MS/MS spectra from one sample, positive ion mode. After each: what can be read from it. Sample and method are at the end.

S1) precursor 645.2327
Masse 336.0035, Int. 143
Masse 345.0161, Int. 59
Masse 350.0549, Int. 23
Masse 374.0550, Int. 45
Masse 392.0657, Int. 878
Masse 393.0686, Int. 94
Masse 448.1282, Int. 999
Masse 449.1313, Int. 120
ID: Ion formula probably C33H39O13+. What was isolated is the M+2 isotope of that ion. Retention 323 s.

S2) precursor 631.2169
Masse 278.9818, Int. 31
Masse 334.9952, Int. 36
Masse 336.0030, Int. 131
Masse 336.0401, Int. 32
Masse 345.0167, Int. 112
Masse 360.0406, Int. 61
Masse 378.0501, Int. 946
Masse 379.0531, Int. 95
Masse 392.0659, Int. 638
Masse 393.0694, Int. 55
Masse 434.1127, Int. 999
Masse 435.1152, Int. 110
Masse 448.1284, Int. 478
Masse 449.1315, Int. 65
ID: No annotation. Retention 285 s.

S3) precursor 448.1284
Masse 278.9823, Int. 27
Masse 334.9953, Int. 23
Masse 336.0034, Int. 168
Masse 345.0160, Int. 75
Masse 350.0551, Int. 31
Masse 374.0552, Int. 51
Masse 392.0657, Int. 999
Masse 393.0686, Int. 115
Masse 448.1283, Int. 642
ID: Reads as metal adduct ion. Estimated probability 0.50. Retention 293 s.

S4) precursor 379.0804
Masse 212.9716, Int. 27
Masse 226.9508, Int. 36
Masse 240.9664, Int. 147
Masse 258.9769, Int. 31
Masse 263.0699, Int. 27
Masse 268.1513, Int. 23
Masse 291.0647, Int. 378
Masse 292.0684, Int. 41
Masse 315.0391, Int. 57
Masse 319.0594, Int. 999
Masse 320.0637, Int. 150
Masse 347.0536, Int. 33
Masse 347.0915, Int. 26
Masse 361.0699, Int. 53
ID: C21H15O7+; most likely C21H14O7 as [M+H]+. No structure assigned. Estimated probability 0.85. Retention 294 s.
Annotated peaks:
361.0699 C21H13O6+ loss of H2O
319.0594 C19H11O5+ loss of C2H4O2
291.0647 C18H11O4+ loss of C3H4O3

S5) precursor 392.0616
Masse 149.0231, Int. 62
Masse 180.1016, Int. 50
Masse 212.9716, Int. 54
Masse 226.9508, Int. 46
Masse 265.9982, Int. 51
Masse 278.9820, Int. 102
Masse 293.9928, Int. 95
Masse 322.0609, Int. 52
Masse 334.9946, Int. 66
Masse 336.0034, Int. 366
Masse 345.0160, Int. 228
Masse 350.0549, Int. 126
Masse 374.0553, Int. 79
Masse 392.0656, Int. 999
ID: Not annotated. Retention 291 s.

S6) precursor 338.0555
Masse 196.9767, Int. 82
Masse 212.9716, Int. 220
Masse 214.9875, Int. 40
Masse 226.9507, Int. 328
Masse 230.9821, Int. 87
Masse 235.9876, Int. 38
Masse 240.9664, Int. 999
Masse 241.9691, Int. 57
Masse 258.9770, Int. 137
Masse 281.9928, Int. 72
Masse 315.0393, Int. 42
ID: Reads as inorganic or metal-containing ion. Estimated probability 0.80. Retention 322 s.

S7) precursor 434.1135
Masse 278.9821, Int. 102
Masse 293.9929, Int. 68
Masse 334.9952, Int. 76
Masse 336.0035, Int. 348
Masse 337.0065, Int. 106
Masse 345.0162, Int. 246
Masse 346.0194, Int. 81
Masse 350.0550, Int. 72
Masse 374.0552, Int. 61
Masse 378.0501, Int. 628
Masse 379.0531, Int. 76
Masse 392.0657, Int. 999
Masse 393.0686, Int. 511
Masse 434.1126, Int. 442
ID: Precursor loses C3H6 to 392.0657, C4H8 to 378.0501. Retention 321 s.

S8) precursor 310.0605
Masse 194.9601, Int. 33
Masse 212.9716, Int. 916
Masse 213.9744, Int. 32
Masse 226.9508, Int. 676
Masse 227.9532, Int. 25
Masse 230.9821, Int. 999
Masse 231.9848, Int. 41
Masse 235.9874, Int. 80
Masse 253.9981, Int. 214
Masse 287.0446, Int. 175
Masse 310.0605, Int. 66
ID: Reads as inorganic or metal-containing ion. Estimated probability 0.80. Retention 298 s.

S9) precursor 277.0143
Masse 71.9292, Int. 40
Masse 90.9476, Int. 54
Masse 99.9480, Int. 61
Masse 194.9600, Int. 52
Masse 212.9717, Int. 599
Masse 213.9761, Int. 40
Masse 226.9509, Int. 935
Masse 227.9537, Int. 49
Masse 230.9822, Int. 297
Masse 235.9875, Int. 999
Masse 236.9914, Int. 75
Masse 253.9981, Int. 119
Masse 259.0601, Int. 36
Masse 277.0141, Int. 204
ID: Reads as inorganic or metal-containing ion. Estimated probability 0.80. Retention 289 s.

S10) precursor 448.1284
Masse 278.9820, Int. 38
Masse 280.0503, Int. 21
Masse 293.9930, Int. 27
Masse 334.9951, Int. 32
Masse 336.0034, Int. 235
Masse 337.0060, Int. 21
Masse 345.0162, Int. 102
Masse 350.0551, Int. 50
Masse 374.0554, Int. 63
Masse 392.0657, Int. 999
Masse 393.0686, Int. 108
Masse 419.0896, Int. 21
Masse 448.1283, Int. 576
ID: Reads as metal adduct ion. Estimated probability 0.50. Retention 304 s.

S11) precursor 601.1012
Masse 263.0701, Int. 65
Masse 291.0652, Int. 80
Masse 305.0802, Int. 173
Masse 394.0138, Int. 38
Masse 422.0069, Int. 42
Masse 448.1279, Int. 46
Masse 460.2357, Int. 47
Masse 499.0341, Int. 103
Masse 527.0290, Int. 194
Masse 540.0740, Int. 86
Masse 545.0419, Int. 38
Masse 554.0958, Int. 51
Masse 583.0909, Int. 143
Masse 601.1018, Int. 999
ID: Precursor loses H2O to 583.0909. Retention 305 s.

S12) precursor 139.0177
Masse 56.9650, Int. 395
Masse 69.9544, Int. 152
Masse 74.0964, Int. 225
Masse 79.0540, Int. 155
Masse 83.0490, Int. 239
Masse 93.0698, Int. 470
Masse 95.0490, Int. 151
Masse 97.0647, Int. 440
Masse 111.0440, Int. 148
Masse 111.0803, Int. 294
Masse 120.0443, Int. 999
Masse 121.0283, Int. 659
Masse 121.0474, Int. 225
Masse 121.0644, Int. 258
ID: Likely calcium adduct ion: CaC4H7N2O+. This scan alone may not settle the call. Estimated probability 0.77. Retention 305 s.

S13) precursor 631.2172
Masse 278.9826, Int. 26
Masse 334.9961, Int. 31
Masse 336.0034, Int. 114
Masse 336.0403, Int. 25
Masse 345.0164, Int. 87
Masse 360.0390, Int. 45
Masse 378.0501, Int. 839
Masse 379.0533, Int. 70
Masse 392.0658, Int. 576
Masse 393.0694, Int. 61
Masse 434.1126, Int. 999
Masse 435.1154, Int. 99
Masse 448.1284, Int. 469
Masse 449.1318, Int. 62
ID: Unassigned. Retention 316 s.

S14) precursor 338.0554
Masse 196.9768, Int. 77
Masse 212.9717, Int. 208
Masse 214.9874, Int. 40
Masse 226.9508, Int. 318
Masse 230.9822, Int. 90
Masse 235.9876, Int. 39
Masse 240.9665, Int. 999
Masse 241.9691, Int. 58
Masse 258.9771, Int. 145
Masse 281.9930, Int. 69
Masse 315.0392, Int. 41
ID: Reads as inorganic or metal-containing ion. Estimated probability 0.80. Retention 311 s.

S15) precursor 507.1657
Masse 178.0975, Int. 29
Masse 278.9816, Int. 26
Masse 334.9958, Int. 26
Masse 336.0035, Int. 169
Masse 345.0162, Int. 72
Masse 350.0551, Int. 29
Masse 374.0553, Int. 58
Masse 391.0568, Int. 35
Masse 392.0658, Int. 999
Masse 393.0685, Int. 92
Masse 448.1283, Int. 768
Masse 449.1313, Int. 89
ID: No annotation. Retention 319 s.

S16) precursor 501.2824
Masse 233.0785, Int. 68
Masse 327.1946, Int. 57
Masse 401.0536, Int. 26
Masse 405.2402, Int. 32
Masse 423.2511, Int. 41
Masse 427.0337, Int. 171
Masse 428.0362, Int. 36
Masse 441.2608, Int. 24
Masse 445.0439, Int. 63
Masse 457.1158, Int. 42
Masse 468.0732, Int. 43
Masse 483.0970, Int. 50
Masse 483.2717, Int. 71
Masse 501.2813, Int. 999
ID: Ion formula probably C29H41O7+. This scan alone may not settle the call. Retention 286 s.

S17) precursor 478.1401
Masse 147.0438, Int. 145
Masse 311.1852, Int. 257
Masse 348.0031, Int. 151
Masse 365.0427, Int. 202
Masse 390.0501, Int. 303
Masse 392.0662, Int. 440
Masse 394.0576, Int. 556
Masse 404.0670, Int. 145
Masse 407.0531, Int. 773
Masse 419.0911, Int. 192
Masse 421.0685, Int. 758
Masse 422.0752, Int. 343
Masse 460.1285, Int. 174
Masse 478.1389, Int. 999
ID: Precursor loses H2O to 460.1285. Candidate ion formulas, none certain: C28H20N3O5+ (score 0.13, explains 84%). Retention 321 s.

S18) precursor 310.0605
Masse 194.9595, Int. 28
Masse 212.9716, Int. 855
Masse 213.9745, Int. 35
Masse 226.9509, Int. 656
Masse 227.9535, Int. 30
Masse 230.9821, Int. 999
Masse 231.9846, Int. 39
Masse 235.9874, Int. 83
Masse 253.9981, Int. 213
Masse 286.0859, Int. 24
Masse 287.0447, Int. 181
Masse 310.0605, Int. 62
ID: Reads as inorganic or metal-containing ion. Estimated probability 0.80. Retention 287 s.

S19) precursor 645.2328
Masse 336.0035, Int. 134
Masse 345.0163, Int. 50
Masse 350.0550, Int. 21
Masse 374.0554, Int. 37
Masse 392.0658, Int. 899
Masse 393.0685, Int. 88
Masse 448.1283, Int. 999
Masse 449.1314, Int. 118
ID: Ion formula probably C33H39O13+. What was isolated is the M+2 isotope of that ion. Retention 302 s.

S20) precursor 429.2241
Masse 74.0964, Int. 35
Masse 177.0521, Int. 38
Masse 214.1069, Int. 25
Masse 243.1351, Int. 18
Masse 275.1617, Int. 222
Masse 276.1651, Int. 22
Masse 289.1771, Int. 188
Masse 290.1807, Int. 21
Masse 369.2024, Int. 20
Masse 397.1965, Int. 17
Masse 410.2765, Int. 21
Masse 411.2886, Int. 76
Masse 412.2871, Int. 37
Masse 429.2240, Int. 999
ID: Ion formula probably C23H34NaO6+. This scan alone may not settle the call. Estimated probability 0.81. Retention 319 s.
Annotated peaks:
429.2240 C23H34NaO6+ (precursor)
369.2024 C21H30NaO4+ loss of C2H4O2
289.1771 C16H26NaO3+
275.1617 C15H24NaO3+
243.1351 C14H20NaO2+
177.0521 C8H10NaO3+

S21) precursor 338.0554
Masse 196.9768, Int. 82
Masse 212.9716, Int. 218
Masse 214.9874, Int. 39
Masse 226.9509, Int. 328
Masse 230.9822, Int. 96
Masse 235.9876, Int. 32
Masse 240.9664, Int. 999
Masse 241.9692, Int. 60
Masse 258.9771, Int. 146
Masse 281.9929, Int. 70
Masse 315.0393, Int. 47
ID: Reads as inorganic or metal-containing ion. Estimated probability 0.80. Retention 289 s.

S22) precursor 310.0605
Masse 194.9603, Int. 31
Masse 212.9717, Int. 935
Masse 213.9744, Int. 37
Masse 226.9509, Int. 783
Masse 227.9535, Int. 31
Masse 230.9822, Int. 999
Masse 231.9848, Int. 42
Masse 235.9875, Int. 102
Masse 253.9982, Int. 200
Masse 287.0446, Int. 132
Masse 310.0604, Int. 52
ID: Reads as inorganic or metal-containing ion. Estimated probability 0.80. Retention 320 s.

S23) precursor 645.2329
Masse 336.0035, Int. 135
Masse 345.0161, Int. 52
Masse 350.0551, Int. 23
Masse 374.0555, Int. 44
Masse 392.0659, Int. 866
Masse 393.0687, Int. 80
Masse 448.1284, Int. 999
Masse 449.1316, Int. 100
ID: Ion formula probably C33H39O13+. What was isolated is the M+2 isotope of that ion. Retention 292 s.

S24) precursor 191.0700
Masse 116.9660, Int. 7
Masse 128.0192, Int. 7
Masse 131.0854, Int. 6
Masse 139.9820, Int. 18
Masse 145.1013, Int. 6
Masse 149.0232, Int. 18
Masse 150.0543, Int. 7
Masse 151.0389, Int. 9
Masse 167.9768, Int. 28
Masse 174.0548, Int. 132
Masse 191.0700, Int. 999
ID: Ion formula probably C11H11O3+. This scan alone may not settle the call. Retention 302 s.

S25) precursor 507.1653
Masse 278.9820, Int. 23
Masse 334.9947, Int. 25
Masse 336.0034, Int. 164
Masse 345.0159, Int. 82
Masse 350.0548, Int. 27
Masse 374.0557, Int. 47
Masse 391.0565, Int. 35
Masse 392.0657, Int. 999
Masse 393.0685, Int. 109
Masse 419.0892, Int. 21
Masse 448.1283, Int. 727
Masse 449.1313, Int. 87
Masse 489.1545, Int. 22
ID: Unknown. Retention 307 s.

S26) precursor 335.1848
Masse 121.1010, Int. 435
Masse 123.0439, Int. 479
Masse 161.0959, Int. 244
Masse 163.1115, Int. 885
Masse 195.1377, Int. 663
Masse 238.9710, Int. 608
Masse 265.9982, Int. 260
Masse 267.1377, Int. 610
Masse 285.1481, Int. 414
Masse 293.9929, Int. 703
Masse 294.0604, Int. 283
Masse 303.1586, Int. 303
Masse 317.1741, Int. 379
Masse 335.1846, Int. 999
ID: C19H27O5+; most likely C19H26O5 as [M+H]+. No structure assigned. Estimated probability 0.90. Retention 310 s.
Annotated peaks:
335.1846 C19H27O5+ (precursor)
317.1741 C19H25O4+ loss of H2O
303.1586 C18H23O4+ loss of CH4O
285.1481 C18H21O3+ loss of CH6O2
267.1377 C18H19O2+ loss of CH8O3
195.1377 C12H19O2+
163.1115 C11H15O+
161.0959 C11H13O+
123.0439 C7H7O2+
121.1010 C9H13+
Candidates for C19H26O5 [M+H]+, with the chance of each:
0.17 Methyl nortricycloalternarate, COC(=O)CCC(C)C1=CCC2(C)OC3=C(CC12)C(=O)CCC3O
0.03 COC(=O)CCC(C)C1=CCC2(C)OC3=C(CC12)C(=O)C(O)CC3 (in silico)
0.80 none of these

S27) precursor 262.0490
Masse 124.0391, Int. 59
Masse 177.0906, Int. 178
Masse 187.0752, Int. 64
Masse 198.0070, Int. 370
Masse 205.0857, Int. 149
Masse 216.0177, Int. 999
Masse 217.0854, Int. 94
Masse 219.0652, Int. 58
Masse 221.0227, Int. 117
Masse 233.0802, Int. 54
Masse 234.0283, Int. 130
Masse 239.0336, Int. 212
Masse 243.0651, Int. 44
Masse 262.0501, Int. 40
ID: Likely calcium adduct ion: CaC7H15N4O2Cl+. Estimated probability 0.64. Retention 282 s.

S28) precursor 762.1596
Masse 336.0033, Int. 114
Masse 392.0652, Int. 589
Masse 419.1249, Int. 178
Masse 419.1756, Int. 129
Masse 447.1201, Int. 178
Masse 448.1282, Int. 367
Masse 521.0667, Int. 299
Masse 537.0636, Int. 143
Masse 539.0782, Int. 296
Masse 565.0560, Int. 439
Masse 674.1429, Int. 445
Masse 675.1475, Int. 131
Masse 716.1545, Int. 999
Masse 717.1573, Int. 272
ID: Precursor loses CH2O2 to 716.1545. Retention 282 s.

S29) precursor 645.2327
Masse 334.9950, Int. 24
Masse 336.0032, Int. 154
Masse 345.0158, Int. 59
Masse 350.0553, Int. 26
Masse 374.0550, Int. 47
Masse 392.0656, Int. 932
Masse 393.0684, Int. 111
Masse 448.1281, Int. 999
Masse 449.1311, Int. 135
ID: Ion formula probably C33H39O13+. What was isolated is the M+2 isotope of that ion. Retention 313 s.

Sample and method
MS platform: Q Exactive
Preparation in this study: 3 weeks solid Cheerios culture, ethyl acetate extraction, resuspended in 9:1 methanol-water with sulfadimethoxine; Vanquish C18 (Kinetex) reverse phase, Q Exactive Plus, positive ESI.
Run type: standard
Extract: ethyl acetate
Method: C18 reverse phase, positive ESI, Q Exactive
Title: Chemical and Genetic Fungal Diversity
Keywords: LCMS, ALTERNARIA
MassIVE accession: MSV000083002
